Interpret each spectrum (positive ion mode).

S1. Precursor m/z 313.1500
70.0648:999[C4H8N+] 183.0756:220[C8H11N2O3+] 92.0238:219[C4H2N3+] 145.8369:194 167.1626:194 59.0723:183 214.2692:171 105.9611:162 143.1606:161
Annotation: C13H21N4O5+; most likely C13H20N4O5 as [M+H]+. No structure assigned. This scan alone may not settle the call. (p = 0.80). Elutes at 7.8 min. CE 35.

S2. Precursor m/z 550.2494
136.0751:999[C8H10NO+] 89.0593:461[C4H9O2+] 223.1068:333[C11H15N2O3+] 133.0853:293[C6H13O3+] 239.1014:182[C11H15N2O4+] 286.0148:142 312.1546:125[C14H22N3O5+] 73.0278:121[C3H5O2+] 134.0887:120 177.1108:119[C8H17O4+]
Annotation: C25H36N5O9+; most likely C25H35N5O9 as [M+H]+. No structure assigned. Likely class: Polypeptides. (p = 0.86) The spectrum may be mixed. Elutes at 7.8 min. CE 35.

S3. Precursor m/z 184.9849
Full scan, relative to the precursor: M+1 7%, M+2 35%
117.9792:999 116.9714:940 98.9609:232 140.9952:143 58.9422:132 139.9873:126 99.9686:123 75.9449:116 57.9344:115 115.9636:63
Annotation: Likely inorganic or metal-containing ion. (p = 0.80). Elutes at 7.8 min. CE 35.

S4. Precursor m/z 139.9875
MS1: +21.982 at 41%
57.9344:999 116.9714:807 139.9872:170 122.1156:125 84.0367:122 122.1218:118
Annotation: Likely inorganic or metal-containing ion. (p = 0.65). Elutes at 7.8 min. CE 35.

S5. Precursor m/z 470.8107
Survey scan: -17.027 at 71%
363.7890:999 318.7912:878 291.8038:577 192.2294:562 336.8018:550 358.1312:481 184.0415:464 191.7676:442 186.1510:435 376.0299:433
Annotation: Likely inorganic or metal-containing ion. (p = 0.65). Elutes at 7.8 min. CE 35.

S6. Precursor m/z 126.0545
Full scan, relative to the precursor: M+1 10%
126.0543:999[C6H8NO2+ (precursor)] 84.9592:152 53.0383:111[C4H5+] 108.0438:97[C6H6NO+] 56.9644:79 80.0490:75[C5H6N+] 81.0331:74[C5H5O+] 71.0123:73[C3H3O2+] 56.0492:56[C3H6N+] 70.0646:40[C4H8N+]
Annotation: C6H8NO2+; most likely C6H7NO2 as [M+H]+. No structure assigned. (p = 0.79). Elutes at 7.8 min. CE 35.
Ranked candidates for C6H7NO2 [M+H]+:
7-methyl-4H-1,4-oxazepin-5-one, CC1=CC(=O)NC=CO1, p=9%
2-methyl-4H-1,4-oxazepin-5-one, CC1=CNC(=O)C=CO1, p=6%
Cc1occc(=O)c1N (in silico), p=4%
2-methyl-1,4-oxazepin-6-ol, CC1=CN=CC(O)=CO1, p=3%
Cc1c(N)occc1=O (in silico), p=3%
something else, p=75%

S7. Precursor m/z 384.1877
70.0647:999[C4H8N+] 296.1221:510[C13H18N3O5+] 367.2687:451 117.0905:324[C6H13O2+] 111.0339:258 70.0667:247
Annotation: C16H26N5O6+; most likely C16H25N5O6 as [M+H]+. No structure assigned. This scan alone may not settle the call. (p = 0.72) The spectrum may be mixed. Elutes at 7.8 min. CE 35.
Ranked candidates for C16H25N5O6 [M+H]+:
CC(NC(=O)C1CCCN1C(=O)CNC(=O)C1CC(O)CN1C=O)C(N)=O (in silico), p=14%
something else, p=86%

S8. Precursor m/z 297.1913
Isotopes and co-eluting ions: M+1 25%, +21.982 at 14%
129.1017:999[C6H13N2O+] 70.0648:938[C4H8N+] 72.0805:237[C4H10N+] 141.1019:202[C7H13N2O+] 103.0068:200 297.1907:200[C14H25N4O3+ (precursor)]
Annotation: Ion formula probably C14H25N4O3+. (p = 0.81). Elutes at 7.8 min. CE 35.

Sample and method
Acquired on: Obitrap ID-X Tribrid
Method: HILIC, positive ESI, metabolomics
Run type: pooled QC
This injection: material: Bone
Study: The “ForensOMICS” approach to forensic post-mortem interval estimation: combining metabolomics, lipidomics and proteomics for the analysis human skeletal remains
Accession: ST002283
